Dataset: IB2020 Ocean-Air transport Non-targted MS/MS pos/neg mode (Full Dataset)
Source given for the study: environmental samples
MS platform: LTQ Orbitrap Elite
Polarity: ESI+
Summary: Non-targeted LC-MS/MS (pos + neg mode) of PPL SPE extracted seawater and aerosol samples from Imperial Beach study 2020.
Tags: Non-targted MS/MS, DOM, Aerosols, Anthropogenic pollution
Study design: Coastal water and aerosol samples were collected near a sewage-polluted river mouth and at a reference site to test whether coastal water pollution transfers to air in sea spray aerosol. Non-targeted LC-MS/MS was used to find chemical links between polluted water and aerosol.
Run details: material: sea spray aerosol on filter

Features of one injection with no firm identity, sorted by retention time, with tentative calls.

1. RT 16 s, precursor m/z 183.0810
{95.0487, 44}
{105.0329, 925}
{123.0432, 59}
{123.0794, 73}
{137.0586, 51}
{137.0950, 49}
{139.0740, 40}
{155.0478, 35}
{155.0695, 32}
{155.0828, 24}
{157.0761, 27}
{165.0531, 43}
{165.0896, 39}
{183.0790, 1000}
Low-mass fragments fit 137.0950 C9H13O+.

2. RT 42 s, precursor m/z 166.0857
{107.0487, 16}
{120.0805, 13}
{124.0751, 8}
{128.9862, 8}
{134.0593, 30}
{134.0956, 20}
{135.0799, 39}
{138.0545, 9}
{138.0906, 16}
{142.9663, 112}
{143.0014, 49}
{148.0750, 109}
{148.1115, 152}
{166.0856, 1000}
Ion C9H12NO2+, likely [M+H]+ of C9H11NO2; structure open.

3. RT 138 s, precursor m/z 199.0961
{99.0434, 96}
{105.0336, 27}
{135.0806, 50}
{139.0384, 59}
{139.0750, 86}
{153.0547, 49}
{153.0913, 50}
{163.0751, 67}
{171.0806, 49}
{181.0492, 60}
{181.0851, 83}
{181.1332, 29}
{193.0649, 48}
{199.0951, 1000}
Ion C10H15O4+, likely [M+H]+ of C10H14O4; structure open. (p = 0.82).
Chance of each structure for C10H14O4 [M+H]+: 0.20 1-(2-methyl-5-oxooxolan-2-yl)pentane-1,4-dione, CC(=O)CCC(=O)C1(C)CCC(=O)O1; 0.80 not listed
Fragment ions: 199.0951 = C10H15O4+ precursor; 181.0851 = C10H13O3+ loss of H2O; 163.0751 = C10H11O2+ loss of 2 H2O; 153.0913 = C9H13O2+ loss of CH2O2; 153.0547 = C8H9O3+ loss of C2H6O; 139.0750 = C8H11O2+ loss of C2H4O2; 139.0384 = C7H7O3+ loss of C3H8O; 135.0806 = C9H11O+ loss of CH2O2 + H2O; 105.0336 = C7H5O+ loss of C3H10O3; 99.0434 = C5H7O2+

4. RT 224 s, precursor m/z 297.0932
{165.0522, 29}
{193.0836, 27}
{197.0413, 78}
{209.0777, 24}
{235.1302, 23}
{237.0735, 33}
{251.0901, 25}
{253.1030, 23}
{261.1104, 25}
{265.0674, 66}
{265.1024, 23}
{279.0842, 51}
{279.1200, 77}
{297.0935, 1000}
Ion C12H18NaO7+, likely [M+Na]+ of C12H18O7; structure open. (p = 0.86).
Fragment ions: 297.0935 = C12H18NaO7+ precursor; 265.0674 = C11H14NaO6+ loss of CH4O; 253.1030 = C11H18NaO5+ loss of CO2; 209.0777 = C9H14NaO4+ loss of C3H4O3; 197.0413 = C7H10NaO5+; 193.0836 = C9H14NaO3+; 165.0522 = C7H10NaO3+

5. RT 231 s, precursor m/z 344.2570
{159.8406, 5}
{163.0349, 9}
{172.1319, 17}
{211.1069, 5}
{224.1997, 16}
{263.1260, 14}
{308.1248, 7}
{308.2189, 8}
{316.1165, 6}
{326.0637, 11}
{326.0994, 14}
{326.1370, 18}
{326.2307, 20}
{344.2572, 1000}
Ion formula probably C22H34NO2+.

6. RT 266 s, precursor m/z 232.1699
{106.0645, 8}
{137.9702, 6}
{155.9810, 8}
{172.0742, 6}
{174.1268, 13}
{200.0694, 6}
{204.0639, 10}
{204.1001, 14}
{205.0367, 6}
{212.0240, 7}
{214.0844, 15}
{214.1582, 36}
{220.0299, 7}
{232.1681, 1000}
Mass differences fit H2O to 214.1582. Low-mass fragments fit 174.1268 C12H16N+, 106.0645 C7H8N+.

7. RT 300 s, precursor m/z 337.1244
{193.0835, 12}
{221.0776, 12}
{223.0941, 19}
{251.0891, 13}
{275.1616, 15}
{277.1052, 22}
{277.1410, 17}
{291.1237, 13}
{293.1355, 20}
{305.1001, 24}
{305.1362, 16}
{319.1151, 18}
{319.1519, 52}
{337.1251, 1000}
Ion C15H22NaO7+, likely [M+Na]+ of C15H22O7; structure open.

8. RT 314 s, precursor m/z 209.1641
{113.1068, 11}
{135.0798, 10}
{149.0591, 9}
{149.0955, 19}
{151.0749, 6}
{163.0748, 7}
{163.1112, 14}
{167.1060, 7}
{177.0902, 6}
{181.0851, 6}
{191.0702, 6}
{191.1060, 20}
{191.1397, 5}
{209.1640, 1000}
Ion formula probably C12H21N2O+.

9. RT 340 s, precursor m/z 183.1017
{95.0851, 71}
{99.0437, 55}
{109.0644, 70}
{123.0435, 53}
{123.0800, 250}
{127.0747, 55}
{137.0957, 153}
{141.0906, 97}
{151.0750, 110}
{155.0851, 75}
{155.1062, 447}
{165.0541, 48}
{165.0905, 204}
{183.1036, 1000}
Mass differences fit H2O to 165.0905, CO to 155.1062, CH2O2 to 137.0957, C2H4O2 to 123.0800. Low-mass fragments fit 165.0905 C10H13O2+, 155.1062 C9H15O2+, 151.0750 C9H11O2+, 141.0906 C8H13O2+, 137.0957 C9H13O+, 127.0747 C7H11O2+, 123.0800 C8H11O+, 123.0435 C7H7O2+, 109.0644 C7H9O+, 99.0437 C5H7O2+, 95.0851 C7H11+.

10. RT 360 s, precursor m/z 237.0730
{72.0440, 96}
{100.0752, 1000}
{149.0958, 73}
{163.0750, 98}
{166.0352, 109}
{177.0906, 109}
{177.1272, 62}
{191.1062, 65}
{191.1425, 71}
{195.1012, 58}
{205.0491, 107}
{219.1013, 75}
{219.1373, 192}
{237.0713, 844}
Low-mass fragments fit 100.0752 C5H10NO+, 72.0440 C3H6NO+.

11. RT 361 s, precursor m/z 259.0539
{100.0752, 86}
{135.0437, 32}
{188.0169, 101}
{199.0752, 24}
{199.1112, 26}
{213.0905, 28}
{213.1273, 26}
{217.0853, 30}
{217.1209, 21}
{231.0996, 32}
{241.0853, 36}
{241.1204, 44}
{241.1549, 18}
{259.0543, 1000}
Low-mass fragments fit 100.0752 C5H10NO+.

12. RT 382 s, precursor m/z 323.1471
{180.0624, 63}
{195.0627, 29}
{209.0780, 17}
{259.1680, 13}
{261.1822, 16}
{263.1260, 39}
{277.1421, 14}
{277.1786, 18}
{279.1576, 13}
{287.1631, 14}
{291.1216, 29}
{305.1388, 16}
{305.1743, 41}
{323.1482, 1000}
Mass differences fit CH4O to 291.1216, CO2 to 279.1576, CH2O2 to 277.1421, C2H4O2 to 263.1260.

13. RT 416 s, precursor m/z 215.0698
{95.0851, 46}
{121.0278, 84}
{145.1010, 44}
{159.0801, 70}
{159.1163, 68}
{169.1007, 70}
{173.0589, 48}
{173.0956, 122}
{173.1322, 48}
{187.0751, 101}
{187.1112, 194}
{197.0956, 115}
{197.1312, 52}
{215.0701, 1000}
Ion formula probably C13H11O3+.

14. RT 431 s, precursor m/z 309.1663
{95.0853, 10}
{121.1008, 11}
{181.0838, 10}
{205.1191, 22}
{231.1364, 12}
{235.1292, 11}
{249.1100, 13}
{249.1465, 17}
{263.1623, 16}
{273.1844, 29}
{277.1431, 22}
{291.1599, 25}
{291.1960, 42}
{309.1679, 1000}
Ion formula probably C17H25O5+. (p = 0.79).
Fragment ions: 309.1679 = C17H25O5+ precursor; 277.1431 = C16H21O4+ loss of CH4O; 263.1623 = C16H23O3+ loss of CH2O2; 231.1364 = C15H19O2+ loss of C2H6O3; 121.1008 = C9H13+; 95.0853 = C7H11+

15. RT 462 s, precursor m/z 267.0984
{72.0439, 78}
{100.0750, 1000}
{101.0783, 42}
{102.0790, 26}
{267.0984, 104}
Low-mass fragments fit 100.0750 C5H10NO+, 72.0439 C3H6NO+.

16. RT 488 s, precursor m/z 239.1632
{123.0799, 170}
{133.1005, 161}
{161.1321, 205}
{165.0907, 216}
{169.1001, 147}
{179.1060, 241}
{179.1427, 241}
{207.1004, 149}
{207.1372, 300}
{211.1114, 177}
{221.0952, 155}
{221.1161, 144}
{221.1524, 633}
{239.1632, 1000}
Ion formula C14H23O3+; adduct and structure open. This scan alone may not settle the call. (p = 0.96).
Fragment ions: 239.1632 = C14H23O3+ precursor; 221.1524 = C14H21O2+ loss of H2O; 207.1372 = C13H19O2+ loss of CH4O; 179.1427 = C12H19O+ loss of C2H4O2; 179.1060 = C11H15O2+ loss of C3H8O; 169.1001 = C13H13+ loss of CH10O3; 165.0907 = C10H13O2+ loss of C4H10O; 161.1321 = C12H17+ loss of C2H6O3; 133.1005 = C10H13+; 123.0799 = C8H11O+

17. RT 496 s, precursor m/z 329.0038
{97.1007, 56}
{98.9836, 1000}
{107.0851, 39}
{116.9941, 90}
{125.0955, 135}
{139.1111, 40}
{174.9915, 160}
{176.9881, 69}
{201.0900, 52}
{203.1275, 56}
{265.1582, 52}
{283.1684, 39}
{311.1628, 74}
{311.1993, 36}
Low-mass fragments fit 125.0955 C8H13O+, 97.1007 C7H13+.

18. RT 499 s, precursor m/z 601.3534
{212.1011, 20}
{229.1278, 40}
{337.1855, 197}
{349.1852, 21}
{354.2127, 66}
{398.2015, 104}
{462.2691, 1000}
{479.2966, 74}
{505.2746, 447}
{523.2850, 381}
Not annotated.

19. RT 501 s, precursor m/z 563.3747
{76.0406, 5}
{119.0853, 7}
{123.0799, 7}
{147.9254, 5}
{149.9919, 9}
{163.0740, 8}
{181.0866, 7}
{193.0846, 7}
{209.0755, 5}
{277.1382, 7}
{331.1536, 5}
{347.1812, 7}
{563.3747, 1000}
Ion formula C27H56NaO10+; adduct and structure open. This ion alone may not settle the call.

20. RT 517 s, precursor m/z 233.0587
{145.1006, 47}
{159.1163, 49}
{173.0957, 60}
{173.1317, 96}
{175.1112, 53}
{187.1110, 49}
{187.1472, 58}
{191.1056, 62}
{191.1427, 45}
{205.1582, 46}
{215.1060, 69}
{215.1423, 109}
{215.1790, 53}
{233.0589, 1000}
Unknown.

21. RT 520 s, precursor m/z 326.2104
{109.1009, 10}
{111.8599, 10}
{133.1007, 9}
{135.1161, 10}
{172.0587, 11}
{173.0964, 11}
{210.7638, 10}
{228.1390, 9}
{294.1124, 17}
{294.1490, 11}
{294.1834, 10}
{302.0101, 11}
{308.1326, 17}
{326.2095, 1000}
Ion formula probably C21H28NO2+. This scan alone may not settle the call.

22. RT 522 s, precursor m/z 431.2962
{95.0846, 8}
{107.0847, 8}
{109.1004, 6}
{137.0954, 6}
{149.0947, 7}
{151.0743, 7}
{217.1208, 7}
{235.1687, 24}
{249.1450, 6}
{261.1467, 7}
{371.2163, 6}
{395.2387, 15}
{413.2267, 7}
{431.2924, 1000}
Low-mass fragments fit 137.0954 C9H13O+, 109.1004 C8H13+, 107.0847 C8H11+.

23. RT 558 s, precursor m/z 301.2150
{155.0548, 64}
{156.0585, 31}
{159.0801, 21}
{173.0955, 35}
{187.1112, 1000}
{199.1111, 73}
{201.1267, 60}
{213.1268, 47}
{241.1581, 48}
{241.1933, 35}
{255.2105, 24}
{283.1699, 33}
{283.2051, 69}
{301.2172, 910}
Candidate ion formulas, none certain: C20H29O2+, score 0.93. If C20H29O2+: assigned ions: 283.2051 C20H27O+, 241.1581 C17H21O+, 213.1268 C15H17O+, 201.1267 C14H17O+, 199.1111 C14H15O+, 187.1112 C13H15O+.

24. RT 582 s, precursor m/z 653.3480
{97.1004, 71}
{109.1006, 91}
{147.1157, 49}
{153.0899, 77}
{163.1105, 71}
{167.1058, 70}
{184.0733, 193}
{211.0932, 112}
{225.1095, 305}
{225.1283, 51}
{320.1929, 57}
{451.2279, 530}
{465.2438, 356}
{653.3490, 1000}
Low-mass fragments fit 109.1006 C8H13+, 97.1004 C7H13+.

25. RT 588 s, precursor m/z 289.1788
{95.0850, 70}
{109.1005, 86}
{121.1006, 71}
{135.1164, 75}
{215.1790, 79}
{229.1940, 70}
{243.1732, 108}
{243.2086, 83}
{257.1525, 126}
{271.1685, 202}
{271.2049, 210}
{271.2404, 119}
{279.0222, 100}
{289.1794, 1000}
Ion formula C18H25O3+; adduct and structure open. (p = 0.99).
Fragment ions: 289.1794 = C18H25O3+ precursor; 271.1685 = C18H23O2+ loss of H2O; 257.1525 = C17H21O2+ loss of CH4O; 243.1732 = C17H23O+ loss of CH2O2; 215.1790 = C16H23+ loss of C2H2O3; 135.1164 = C10H15+; 121.1006 = C9H13+; 109.1005 = C8H13+; 95.0850 = C7H11+

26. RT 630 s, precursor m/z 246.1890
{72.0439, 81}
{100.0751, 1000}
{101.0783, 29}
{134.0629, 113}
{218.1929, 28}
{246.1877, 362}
Low-mass fragments fit 100.0751 C5H10NO+, 72.0439 C3H6NO+.

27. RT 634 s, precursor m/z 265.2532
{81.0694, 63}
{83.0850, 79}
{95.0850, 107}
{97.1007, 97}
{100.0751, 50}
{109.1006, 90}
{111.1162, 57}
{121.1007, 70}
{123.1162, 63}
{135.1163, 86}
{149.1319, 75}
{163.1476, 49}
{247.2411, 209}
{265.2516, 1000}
Low-mass fragments fit 163.1476 C12H19+, 149.1319 C11H17+, 135.1163 C10H15+, 123.1162 C9H15+, 121.1007 C9H13+, 111.1162 C8H15+, 109.1006 C8H13+, 97.1007 C7H13+, 95.0850 C7H11+, 83.0850 C6H11+, 81.0694 C6H9+.

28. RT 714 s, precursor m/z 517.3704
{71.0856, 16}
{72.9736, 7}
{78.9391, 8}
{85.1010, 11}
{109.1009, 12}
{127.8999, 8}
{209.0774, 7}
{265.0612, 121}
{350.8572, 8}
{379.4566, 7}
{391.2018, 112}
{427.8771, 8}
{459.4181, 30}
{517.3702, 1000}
Low-mass fragments fit 109.1009 C8H13+, 85.1010 C6H13+, 71.0856 C5H11+.

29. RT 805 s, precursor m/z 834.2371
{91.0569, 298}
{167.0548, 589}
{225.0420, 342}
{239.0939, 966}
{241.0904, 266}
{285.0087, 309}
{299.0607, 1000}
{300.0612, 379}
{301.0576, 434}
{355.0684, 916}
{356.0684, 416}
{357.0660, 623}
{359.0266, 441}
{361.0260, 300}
No annotation.
